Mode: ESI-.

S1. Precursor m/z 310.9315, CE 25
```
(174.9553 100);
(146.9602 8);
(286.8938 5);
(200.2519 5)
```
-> Reads as inorganic or metal-containing ion. Confidence 0.65. The spectrum may be mixed. Retention time: 5.0 min.

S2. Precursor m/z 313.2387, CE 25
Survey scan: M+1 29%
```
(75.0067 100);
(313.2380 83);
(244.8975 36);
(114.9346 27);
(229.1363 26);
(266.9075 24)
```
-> Ion formula probably C18H33O4-. Much of the strong signal is not assigned to this ion. Retention time: 5.0 min.

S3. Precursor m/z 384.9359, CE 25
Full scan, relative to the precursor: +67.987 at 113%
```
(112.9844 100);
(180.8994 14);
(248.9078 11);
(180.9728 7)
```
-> Likely salt cluster ion: C6O6F9Na2-. Confidence 0.94. Retention time: 5.0 min.

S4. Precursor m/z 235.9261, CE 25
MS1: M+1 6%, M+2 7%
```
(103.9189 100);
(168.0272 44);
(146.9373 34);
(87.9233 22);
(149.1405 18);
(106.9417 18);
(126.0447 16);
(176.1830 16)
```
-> Reads as inorganic or metal-containing ion. Confidence 0.80. Retention time: 5.0 min.

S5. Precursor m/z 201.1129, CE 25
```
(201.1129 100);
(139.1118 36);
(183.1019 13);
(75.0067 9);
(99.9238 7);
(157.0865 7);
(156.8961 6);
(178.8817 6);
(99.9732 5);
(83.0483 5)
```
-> Ion formula probably C10H17O4-. This scan alone may not settle the call. Confidence 0.90. The spectrum may be mixed. Retention time: 5.0 min.
Peak formulas, by exact mass: m/z 139.1118 C9H15O- (loss of CH2O3); m/z 157.0865 C8H13O3- (loss of C2H4O); m/z 183.1019 C10H15O3- (loss of H2O); m/z 201.1129 C10H17O4- (precursor)

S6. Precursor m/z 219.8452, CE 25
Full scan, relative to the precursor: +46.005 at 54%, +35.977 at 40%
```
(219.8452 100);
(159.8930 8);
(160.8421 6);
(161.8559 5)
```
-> Reads as inorganic or metal-containing ion. Confidence 0.80. Retention time: 5.1 min.

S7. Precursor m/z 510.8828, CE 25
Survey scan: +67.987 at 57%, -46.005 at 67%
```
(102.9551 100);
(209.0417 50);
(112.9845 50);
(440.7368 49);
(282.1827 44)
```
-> Reads as inorganic or metal-containing ion. Confidence 0.65. Retention time: 5.1 min.

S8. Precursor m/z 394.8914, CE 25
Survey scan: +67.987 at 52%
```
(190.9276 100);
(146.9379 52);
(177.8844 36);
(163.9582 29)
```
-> Reads as inorganic or metal-containing ion. Confidence 0.65. Retention time: 5.1 min.

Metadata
Instrument: Thermo Q Exactive Orbitrap
Method: negative ion mode
Run type: pooled QC
Sample: material: Renal cancer cells (RCC4); sample source: Renal cancer cells (RCC4) Factor Value[Ion; chromatography: Reversed phase; ACQUITY UPLC CSH C18 (150 x 2.1mm,1.7um)
Title: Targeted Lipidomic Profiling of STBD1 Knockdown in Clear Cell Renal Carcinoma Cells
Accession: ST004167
